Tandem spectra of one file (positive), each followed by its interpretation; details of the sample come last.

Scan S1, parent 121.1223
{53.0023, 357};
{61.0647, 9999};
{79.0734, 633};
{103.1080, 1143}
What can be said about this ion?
Tentative composition C6H17O2+. Estimated probability 0.58. Elutes at 18 s.
Peaks: m/z 61.0647 C3H9O+ (loss of C3H8O)

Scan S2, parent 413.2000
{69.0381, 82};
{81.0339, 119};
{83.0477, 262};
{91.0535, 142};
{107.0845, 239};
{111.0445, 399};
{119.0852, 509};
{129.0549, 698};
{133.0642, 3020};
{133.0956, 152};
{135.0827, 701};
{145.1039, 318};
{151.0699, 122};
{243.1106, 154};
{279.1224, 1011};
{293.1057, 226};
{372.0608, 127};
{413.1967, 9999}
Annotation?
Low-mass fragments fit 119.0852 C9H11+, 111.0445 C6H7O2+. Elutes at 38 s.

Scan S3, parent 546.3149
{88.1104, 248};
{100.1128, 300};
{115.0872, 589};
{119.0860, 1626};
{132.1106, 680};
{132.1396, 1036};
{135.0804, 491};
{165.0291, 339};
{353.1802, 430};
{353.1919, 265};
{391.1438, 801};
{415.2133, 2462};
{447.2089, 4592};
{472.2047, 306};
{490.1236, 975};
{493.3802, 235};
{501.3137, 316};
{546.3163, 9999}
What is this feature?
Low-mass fragments fit 132.1396 C7H18NO+, 119.0860 C9H11+, 115.0872 C5H11N2O+, 100.1128 C6H14N+. Elutes at 51 s.

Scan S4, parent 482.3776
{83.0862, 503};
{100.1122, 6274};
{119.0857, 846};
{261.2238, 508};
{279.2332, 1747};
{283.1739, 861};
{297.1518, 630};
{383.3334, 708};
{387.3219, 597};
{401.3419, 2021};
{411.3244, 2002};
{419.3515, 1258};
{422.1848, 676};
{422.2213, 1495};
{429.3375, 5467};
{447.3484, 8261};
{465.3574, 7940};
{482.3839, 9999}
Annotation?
Low-mass fragments fit 119.0857 C9H11+, 100.1122 C6H14N+, 83.0862 C6H11+. Elutes at 59 s.

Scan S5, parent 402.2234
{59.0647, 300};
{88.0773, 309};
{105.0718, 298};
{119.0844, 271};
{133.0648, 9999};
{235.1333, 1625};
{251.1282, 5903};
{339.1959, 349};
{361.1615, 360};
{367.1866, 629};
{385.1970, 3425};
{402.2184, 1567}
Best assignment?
Losses from the precursor: NH3 to 385.1970. Formula candidates: C18H32N3O7+ (72% of fragment height). If C18H32N3O7+: assigned ions: 385.1970 C18H29N2O7+, 367.1866 C18H27N2O6+, 251.1282 C14H19O4+, 235.1333 C14H19O3+, 133.0648 C9H9O+. Elutes at 61 s.

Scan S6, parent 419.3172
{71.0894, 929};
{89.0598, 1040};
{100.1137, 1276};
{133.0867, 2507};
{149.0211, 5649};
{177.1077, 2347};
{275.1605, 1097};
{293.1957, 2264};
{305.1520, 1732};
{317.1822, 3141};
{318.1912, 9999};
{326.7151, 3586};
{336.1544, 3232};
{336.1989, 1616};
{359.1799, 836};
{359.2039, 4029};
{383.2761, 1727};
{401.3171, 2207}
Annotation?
Low-mass fragments fit 133.0867 C6H13O3+, 89.0598 C4H9O2+. Elutes at 88 s.

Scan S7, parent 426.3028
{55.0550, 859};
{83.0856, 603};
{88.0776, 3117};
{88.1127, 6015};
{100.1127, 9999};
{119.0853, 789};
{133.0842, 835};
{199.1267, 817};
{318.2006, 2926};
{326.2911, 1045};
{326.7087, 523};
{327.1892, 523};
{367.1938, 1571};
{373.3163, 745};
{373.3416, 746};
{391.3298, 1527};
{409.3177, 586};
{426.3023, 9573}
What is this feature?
Low-mass fragments fit 119.0853 C9H11+, 100.1127 C6H14N+, 88.1127 C5H14N+, 83.0856 C6H11+, 55.0550 C4H7+. Elutes at 91 s.

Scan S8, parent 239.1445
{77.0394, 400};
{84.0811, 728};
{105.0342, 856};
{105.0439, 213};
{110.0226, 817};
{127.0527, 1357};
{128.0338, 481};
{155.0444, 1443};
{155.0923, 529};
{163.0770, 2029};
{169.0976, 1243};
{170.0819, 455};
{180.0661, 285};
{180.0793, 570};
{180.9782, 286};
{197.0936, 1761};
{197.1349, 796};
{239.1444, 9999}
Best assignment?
Losses from the precursor: C2H2O to 197.1349. Low-mass fragments fit 77.0394 C6H5+. Elutes at 106 s.

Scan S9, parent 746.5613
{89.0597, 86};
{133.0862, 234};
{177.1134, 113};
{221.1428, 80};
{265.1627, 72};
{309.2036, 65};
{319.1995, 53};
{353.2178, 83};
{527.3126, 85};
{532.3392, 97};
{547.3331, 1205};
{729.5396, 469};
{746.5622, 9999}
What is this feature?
C37H80NO13+; most likely C37H76O13 as [M+NH4]+. No structure assigned. Estimated probability 0.77. Elutes at 113 s.
Peaks: m/z 89.0597 C4H9O2+; m/z 133.0862 C6H13O3+; m/z 177.1134 C8H17O4+; m/z 353.2178 C16H33O8+; m/z 547.3331 C24H51O13+; m/z 729.5396 C37H77O13+ (loss of NH3); m/z 746.5622 precursor
Possible structures for C37H76O13 [M+NH4]+ (probability): CCCCCCCCCCCCCOCCOCCOCCOCCOCCOCCOCCOCCOCCOCCOCCOCCO (12%); CCCCCCCCCCCC(C)OCCOCCOCCOCCOCCOCCOCCOCCOCCOCCOCCOCCO (in silico) (5%); none of these (83%)

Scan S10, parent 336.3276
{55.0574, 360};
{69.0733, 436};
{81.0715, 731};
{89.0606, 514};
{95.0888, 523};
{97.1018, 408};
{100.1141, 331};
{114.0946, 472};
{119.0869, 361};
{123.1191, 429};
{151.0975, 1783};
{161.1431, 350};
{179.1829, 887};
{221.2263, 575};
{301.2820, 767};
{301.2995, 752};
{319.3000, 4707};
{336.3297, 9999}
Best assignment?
Low-mass fragments fit 97.1018 C7H13+, 89.0606 C4H9O2+. Elutes at 119 s.

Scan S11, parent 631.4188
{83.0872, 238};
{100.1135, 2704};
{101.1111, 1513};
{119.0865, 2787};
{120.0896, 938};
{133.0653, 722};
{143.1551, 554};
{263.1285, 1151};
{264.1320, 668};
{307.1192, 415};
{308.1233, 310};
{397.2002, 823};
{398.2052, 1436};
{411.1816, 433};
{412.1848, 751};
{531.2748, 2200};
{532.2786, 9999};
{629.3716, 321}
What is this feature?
Low-mass fragments fit 143.1551 C8H19N2+, 119.0865 C9H11+. Elutes at 130 s.

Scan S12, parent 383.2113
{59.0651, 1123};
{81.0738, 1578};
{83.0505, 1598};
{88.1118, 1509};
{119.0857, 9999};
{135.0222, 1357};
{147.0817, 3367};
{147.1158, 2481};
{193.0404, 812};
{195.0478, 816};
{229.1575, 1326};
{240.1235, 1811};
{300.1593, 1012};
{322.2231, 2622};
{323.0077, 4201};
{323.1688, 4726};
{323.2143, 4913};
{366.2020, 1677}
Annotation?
Low-mass fragments fit 119.0857 C9H11+, 88.1118 C5H14N+. Elutes at 139 s.

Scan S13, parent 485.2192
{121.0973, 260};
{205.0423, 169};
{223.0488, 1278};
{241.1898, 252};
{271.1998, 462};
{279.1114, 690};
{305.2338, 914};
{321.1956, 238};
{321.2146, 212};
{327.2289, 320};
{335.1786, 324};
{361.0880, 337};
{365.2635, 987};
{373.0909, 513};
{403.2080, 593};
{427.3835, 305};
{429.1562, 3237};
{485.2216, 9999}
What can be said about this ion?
Losses from the precursor: C4H8 to 429.1562. Low-mass fragments fit 121.0973 C4H13N2O2+. Elutes at 139 s.

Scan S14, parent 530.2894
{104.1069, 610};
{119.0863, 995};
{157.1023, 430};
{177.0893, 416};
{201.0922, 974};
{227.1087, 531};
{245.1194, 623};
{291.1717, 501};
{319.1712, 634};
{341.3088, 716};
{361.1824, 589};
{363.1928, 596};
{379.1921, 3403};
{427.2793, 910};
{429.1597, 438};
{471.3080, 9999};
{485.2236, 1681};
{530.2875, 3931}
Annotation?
Low-mass fragments fit 119.0863 C9H11+, 104.1069 C5H14NO+. Formula candidates: C25H44N3O7S+ (88% of fragment height). Elutes at 140 s.

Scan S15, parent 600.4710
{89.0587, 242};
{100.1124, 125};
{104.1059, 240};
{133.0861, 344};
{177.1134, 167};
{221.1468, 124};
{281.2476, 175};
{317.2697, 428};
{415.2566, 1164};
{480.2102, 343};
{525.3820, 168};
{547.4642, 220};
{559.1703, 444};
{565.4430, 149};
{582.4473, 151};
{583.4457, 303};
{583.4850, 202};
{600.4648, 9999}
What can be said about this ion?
Losses from the precursor: NH3 to 583.4457. Low-mass fragments fit 100.1124 C6H14N+. Elutes at 143 s.

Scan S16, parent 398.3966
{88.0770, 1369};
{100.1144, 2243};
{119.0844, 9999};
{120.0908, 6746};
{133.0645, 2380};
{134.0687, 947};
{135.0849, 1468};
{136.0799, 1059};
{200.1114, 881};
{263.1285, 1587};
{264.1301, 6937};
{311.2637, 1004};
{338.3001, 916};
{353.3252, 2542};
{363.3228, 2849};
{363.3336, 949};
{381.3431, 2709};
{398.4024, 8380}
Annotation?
No confident match or formula. Elutes at 163 s.

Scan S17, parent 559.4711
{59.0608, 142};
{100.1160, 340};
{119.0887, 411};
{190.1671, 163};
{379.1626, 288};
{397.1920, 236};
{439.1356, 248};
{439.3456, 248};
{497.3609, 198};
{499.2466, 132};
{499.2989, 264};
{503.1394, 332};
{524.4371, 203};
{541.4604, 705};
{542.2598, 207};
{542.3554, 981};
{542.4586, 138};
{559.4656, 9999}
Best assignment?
Losses from the precursor: H2O to 541.4604, H2O + NH3 to 524.4371. Low-mass fragments fit 59.0608 C2H7N2+. Elutes at 166 s.

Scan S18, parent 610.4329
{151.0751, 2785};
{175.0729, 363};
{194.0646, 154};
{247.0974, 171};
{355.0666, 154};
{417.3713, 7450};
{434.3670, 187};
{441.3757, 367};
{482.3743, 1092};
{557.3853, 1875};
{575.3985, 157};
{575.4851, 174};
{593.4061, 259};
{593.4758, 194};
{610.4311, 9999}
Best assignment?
Unknown. Elutes at 179 s.

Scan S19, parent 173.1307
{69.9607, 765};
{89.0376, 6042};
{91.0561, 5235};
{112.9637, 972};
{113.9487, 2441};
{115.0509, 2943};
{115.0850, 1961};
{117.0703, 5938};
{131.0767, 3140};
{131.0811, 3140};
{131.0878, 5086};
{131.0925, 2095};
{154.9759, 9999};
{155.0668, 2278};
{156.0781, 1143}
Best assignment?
No annotation. Elutes at 180 s.

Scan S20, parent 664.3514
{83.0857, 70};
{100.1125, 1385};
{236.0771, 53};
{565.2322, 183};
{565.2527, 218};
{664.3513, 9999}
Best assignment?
Low-mass fragments fit 100.1125 C6H14N+, 83.0857 C6H11+. Elutes at 205 s.

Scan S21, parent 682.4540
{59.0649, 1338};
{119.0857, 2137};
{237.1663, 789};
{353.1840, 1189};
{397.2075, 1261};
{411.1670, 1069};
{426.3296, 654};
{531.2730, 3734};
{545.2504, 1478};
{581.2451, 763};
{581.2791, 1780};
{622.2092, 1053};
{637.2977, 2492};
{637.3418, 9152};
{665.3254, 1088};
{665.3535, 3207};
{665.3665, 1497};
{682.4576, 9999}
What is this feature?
Low-mass fragments fit 119.0857 C9H11+. Elutes at 205 s.

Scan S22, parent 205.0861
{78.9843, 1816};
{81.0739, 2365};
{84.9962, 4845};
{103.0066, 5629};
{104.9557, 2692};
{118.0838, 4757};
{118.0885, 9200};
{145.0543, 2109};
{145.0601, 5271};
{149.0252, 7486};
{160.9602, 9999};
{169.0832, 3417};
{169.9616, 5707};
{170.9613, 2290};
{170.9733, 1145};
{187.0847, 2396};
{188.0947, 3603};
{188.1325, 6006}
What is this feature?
Tentative composition C12H13O3+. The call may need more than this one scan. Much of the strong signal is not assigned to this ion. Elutes at 209 s.

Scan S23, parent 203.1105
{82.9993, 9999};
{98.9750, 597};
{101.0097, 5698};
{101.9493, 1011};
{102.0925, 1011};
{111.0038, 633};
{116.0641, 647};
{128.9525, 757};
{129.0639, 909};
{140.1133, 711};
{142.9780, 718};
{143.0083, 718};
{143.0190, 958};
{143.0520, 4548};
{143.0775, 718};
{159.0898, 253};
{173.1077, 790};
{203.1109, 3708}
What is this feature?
No annotation. Elutes at 219 s.

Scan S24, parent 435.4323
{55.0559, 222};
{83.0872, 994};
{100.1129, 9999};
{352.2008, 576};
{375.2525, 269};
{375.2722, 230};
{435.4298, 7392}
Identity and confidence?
C28H55N2O+; most likely C28H54N2O as [M+H]+. No structure assigned. Estimated probability 0.74. Elutes at 224 s.
Peaks: m/z 100.1129 C6H14N+; m/z 435.4298 precursor

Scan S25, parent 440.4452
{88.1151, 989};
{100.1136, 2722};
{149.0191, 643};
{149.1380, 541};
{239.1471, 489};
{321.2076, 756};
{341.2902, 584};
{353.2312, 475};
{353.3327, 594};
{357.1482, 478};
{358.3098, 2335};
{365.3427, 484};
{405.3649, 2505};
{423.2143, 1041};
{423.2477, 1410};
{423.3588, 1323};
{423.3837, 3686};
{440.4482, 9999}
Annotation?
No confident match or formula. Elutes at 225 s.

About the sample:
Sample origin: Homo sapiens
Method: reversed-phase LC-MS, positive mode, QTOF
Clinical group: scleroderma, low risk of PAH
Material: plasma
Treatment: rest
Dataset: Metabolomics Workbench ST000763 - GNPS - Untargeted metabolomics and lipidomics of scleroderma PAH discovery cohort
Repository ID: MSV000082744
